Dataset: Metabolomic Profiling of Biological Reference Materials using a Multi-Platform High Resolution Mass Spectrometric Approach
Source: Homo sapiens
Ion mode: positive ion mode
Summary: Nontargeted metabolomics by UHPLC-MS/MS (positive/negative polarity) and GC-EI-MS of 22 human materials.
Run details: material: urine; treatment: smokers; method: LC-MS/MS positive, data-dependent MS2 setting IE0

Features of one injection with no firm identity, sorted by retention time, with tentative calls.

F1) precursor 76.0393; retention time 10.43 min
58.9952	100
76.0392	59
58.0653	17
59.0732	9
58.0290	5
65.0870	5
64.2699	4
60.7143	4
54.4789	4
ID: Ion formula C2H6NO2+; adduct and structure open. This scan alone may not settle the call. Some main peaks are unassigned, so the spectrum may be mixed.

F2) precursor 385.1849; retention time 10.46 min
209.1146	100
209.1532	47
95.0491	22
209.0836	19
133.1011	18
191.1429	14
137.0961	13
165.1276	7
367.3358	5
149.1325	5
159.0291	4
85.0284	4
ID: Ion formula C19H29O8+; adduct and structure open. This ion alone may not settle the call.

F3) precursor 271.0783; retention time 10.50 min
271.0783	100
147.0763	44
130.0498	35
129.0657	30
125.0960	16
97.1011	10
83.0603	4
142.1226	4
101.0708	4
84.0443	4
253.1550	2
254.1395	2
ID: Ion formula C10H16NaO7+; adduct and structure open. This scan alone may not settle the call.

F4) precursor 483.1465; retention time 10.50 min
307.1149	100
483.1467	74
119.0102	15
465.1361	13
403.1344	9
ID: C20H28NaO12+; most likely C20H28O12 as [M+Na]+. No structure assigned. (p = 0.73).
Annotated peaks: 119.0102 C5H4NaO2+; 307.1149 C14H20NaO6+; 465.1361 C20H26NaO11+; 483.1467 C20H28NaO12+ precursor

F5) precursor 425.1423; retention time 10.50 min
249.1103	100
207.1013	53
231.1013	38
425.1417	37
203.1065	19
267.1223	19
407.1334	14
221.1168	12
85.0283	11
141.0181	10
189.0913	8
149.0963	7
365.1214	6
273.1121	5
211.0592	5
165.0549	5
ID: Ion formula C20H25O10+; adduct and structure open. (p = 0.98).
Annotated peaks: 85.0283 C4H5O2+; 141.0181 C6H5O4+; 149.0963 C10H13O+; 165.0549 C9H9O3+; 189.0913 C12H13O2+; 203.1065 C13H15O2+; 207.1013 C12H15O3+; 211.0592 C10H11O5+; 221.1168 C13H17O3+; 231.1013 C14H15O3+; 267.1223 C14H19O5+; 273.1121 C16H17O4+; 407.1334 C20H23O9+; 425.1417 C20H25O10+ precursor

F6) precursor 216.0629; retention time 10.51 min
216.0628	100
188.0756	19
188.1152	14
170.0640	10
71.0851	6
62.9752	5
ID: Ion formula C10H11NNaO3+; adduct and structure open. This ion alone may not settle the call.

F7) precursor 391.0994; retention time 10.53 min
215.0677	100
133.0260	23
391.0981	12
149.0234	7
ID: C17H20NaO9+; most likely C17H20O9 as [M+Na]+. No structure assigned. (p = 0.79).
Annotated peaks: 133.0260 C6H6NaO2+; 149.0234 C8H5O3+; 215.0677 C11H12NaO3+; 391.0981 C17H20NaO9+ precursor

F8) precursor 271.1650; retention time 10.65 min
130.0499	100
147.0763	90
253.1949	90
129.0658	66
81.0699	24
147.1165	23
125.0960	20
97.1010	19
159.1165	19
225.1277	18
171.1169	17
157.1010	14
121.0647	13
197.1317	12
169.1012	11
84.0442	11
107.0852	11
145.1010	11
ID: Fragments with one fitting formula: 159.1165 C12H15+, 147.1165 C11H15+, 147.0763 C5H11N2O3+, 145.1010 C11H13+, 130.0499 C5H8NO3+, 129.0658 C5H9N2O2+, 125.0960 C8H13O+, 121.0647 C8H9O+, 107.0852 C8H11+, 97.1010 C7H13+, 84.0442 C4H6NO+, 81.0699 C6H9+. No confident formula. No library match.
